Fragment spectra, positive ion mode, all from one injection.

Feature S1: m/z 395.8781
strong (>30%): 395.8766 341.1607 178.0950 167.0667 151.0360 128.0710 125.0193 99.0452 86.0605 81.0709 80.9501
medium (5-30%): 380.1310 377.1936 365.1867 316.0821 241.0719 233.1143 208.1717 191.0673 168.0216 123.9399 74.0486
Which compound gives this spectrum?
By mass alone: 128.0710 C6H10NO2+, 86.0605 C4H8NO+. No formula scored well. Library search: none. RT 858 s.

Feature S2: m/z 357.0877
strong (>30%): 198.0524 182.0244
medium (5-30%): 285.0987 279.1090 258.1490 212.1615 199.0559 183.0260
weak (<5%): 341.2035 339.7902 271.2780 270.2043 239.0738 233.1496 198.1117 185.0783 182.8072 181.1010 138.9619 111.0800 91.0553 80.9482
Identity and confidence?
[M+Na]+ of C16H18N2O4S; a weak lead is Penicillin G, CC1(C)SC2C(NC(=O)Cc3ccccc3)C(=O)N2C1C(=O)O or something close to it. Likely class: Peptidomimetics. (p = 0.61). RT 852 s.
Candidates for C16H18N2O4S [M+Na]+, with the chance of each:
Penicillin G, CC1(C)SC2C(NC(=O)Cc3ccccc3)C(=O)N2C1C(=O)O, p=61%
Cc1ccc(C(=O)NC2C(=O)N3C2SC(C)(C)C3C(=O)O)cc1, p=5%
not listed, p=34%
Annotated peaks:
198.0524 = C10H9NNaO2+
239.0738 = C12H15O3S+
279.1090 = C15H16N2NaO2+

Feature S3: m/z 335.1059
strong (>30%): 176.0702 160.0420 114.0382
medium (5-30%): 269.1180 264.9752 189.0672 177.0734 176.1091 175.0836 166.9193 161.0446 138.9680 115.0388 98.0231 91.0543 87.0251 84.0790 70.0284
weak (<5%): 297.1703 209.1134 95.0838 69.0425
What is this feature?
[M+H]+ of C16H18N2O4S; a weak lead is Penicillin G, CC1(C)SC2C(NC(=O)Cc3ccccc3)C(=O)N2C1C(=O)O or something close to it. This scan alone may not settle the call. (p = 0.54). RT 853 s.
Candidates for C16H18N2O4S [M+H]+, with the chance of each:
Penicillin G, CC1(C)SC2C(NC(=O)Cc3ccccc3)C(=O)N2C1C(=O)O, p=54%
benzylpenillic acid, CC1(C)SC2C(C(=O)O)N=C(Cc3ccccc3)N2C1C(=O)O, p=3%
not listed, p=43%
Annotated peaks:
70.0284 = C3H4NO+
91.0543 = C7H7+
98.0231 = C4H4NO2+
160.0420 = C6H10NO2S+
176.0702 = C10H10NO2+

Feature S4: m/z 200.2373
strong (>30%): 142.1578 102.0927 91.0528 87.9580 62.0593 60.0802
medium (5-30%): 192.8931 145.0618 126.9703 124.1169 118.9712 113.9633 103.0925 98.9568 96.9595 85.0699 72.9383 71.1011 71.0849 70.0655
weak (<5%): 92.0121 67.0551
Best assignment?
The ion is C13H30N+. Much of the strong signal is not assigned to this ion. RT 850 s.

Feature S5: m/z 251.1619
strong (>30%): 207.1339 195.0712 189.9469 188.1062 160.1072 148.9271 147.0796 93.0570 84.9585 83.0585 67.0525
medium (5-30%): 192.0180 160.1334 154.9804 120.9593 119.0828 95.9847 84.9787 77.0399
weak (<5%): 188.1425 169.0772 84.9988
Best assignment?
By mass alone: 160.1334 C8H18NO2+. No formula scored well. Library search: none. RT 840 s.

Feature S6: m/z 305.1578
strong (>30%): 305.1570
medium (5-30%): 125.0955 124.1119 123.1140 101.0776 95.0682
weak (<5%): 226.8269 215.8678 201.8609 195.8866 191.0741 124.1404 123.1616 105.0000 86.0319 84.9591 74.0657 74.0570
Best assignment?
Losses from the precursor: C6H12O6 to 125.0955. By mass alone: 124.1119 C8H14N+. No formula scored well. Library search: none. RT 844 s.

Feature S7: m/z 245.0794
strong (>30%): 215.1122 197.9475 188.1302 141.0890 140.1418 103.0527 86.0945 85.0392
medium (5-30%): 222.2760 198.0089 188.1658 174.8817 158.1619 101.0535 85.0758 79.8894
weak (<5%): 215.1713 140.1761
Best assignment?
By mass alone: 85.0758 C4H9N2+, 85.0392 C3H5N2O+. No formula scored well. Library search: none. RT 831 s.

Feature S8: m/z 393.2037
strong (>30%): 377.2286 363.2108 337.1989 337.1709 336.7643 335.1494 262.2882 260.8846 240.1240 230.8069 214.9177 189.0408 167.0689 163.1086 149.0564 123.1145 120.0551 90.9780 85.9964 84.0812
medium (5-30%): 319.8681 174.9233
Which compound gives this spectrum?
By mass alone: 120.0551 C6H6N3+, 84.0812 C5H10N+. No formula scored well. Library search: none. RT 834 s.

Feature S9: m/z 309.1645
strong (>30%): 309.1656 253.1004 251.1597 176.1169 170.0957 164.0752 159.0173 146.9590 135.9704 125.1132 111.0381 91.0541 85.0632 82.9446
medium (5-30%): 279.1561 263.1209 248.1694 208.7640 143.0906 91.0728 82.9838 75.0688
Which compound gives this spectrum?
By mass alone: 91.0541 C7H7+. No formula scored well. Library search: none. RT 837 s.

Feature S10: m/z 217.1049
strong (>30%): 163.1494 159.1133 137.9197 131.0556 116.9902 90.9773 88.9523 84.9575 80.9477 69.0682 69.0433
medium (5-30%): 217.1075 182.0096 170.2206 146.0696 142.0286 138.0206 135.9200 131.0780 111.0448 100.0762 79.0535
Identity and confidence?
By mass alone: 100.0762 C5H10NO+, 79.0535 C6H7+. No formula scored well. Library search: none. RT 855 s.

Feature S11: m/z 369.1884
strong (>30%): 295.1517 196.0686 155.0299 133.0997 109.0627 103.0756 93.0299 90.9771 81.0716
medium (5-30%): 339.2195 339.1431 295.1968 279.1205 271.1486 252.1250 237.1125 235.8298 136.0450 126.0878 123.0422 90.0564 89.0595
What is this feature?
By mass alone: 103.0756 C5H11O2+, 89.0595 C4H9O2+. No formula scored well. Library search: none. RT 845 s.

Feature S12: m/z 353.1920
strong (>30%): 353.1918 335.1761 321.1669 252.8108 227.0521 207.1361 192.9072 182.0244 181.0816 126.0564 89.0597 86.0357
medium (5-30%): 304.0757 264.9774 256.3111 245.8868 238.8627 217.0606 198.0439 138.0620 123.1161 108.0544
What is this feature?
Losses from the precursor: CH4O to 321.1669. By mass alone: 123.1161 C9H15+, 89.0597 C4H9O2+. No formula scored well. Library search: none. RT 861 s.

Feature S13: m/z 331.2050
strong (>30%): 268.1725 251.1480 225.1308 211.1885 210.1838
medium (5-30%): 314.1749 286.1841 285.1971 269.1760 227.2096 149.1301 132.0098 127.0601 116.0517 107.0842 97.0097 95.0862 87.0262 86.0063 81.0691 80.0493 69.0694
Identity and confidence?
Losses from the precursor: CH3NO to 286.1841. By mass alone: 95.0862 C7H11+, 81.0691 C6H9+, 80.0493 C5H6N+, 69.0694 C5H9+. No formula scored well. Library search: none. RT 847 s.

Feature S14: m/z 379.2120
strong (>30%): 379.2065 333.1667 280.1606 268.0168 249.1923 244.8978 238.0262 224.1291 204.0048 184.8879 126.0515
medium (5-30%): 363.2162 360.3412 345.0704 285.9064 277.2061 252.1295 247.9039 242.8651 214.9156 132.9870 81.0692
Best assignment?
By mass alone: 81.0692 C6H9+. No formula scored well. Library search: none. RT 864 s.

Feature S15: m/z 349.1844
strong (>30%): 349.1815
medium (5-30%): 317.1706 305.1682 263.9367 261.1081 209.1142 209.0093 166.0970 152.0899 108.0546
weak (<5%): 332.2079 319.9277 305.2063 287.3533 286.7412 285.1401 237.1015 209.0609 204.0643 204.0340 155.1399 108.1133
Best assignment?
By mass alone: 166.0970 C8H12N3O+, 108.0546 C5H6N3+. No formula scored well. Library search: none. RT 856 s.

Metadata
Sample origin: Homo sapiens
Acquired on: 6540 Q-TOF LC/MS
Run details: time: 16 h; material: MAIT cells (CD161+ TCR Va7.2+), intracellular extract; treatment: IL-12/IL-18 cytokines
Dataset: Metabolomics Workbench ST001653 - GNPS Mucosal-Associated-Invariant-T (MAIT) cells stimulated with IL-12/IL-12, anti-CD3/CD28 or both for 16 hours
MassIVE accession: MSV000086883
